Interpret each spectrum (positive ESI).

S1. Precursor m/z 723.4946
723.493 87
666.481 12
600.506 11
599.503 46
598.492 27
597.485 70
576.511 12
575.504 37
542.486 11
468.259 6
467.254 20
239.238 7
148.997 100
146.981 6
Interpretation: [M+Na]+ of C39H73O8P; a weak lead is CCCCCC=CCC=CCCCCCCCC(=O)OCC(COP(=O)(O)OCC)OC(=O)CCCCCCCCCCCCCCC or something close to it. It comes off at 10.6 min.
Fragment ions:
723.493 precursor
599.503 C37H68NaO4+
598.492 C37H67NaO4+•
467.254 C23H41NaO6P+
239.238 C16H31O+
148.997 C2H7NaO4P+
146.981 C2H5NaO4P+
Possible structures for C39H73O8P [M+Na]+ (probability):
1-palmitoyl-2-linoleoyl-glycero-3-phosphoethanol, CCCCCC=CCC=CCCCCCCCC(=O)OC(COC(=O)CCCCCCCCCCCCCCC)COP(=O)(O)OCC (0.30)
CCCCCC=CCC=CCCCCCCCC(=O)OCC(COP(=O)(O)OCC)OC(=O)CCCCCCCCCCCCCCC (0.20)
CCCCCC=CCC=CCCCCCCCC(=O)OC(COC(=O)C(C)CCCCCCCCCCCCC)COP(=O)(O)OCC (0.04)
not listed (0.46)

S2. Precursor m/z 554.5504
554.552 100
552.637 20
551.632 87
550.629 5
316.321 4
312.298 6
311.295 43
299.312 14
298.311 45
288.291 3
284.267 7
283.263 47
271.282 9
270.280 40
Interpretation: The ion is C35H72NO3+. It comes off at 10.8 min.
Fragment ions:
554.552 precursor
316.321 C19H42NO2+
311.295 C20H39O2+
298.311 C19H40NO+
283.263 C18H35O2+
270.280 C17H36NO+

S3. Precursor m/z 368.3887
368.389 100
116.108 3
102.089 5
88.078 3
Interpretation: Tentative composition C24H50NO+. This spectrum alone may not be enough to confirm it. It comes off at 10.9 min.

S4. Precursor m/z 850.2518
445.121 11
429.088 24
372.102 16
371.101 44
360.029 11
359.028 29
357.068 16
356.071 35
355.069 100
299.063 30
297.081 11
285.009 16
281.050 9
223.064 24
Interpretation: Reads as siloxane background ion. It comes off at 10.9 min.

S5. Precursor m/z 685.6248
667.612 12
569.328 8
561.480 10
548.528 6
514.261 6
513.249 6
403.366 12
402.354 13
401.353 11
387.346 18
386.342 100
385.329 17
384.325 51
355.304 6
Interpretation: Tentative composition C44H81N2O3+. It comes off at 11.1 min.
Fragment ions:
667.612 C44H79N2O2+ (H2O lost)
403.366 C26H47N2O+
401.353 C26H45N2O+
386.342 C26H44NO+
384.325 C26H42NO+
Possible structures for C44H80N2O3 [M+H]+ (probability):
CCCCCCCCCCCCCCCCCC(=O)NCc1cccc(CNC(=O)CCCCCCCCCCC(O)CCCCCC)c1 (0.26)
not listed (0.74)

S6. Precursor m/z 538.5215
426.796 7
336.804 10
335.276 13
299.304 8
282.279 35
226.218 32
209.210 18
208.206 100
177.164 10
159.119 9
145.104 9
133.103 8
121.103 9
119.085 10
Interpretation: Tentatively the lipid Cer 34:1;O2 (C34H67NO3, [M+H]+). It comes off at 11.2 min.
Fragment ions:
282.279 C18H36NO+
208.206 C14H26N+
177.164 C13H21+
119.085 C9H11+

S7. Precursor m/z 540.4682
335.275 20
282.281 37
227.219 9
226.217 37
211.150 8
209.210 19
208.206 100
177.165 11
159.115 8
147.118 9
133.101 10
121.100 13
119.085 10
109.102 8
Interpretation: Small ions: 133.101 C10H13+. No confident formula. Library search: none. It comes off at 11.3 min.

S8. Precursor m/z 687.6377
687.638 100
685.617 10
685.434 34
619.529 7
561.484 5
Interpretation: The ion is C42H84N2NaO3+. Another ion of the same compound would help confirm this. It comes off at 11.3 min.

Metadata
Instrument: maXis
Study design: Food and beverage samples from Italy, including plants, insects, dairy and processed foods, were profiled by untargeted LC-MS/MS after ethanol-water extraction. The design is a survey of many food types, with no treatment groups.
Sample: method: C18 reverse phase, positive ESI, maXis Impact HD; run type: blank
Project: GFOP - Food - Italy - Italy plate2
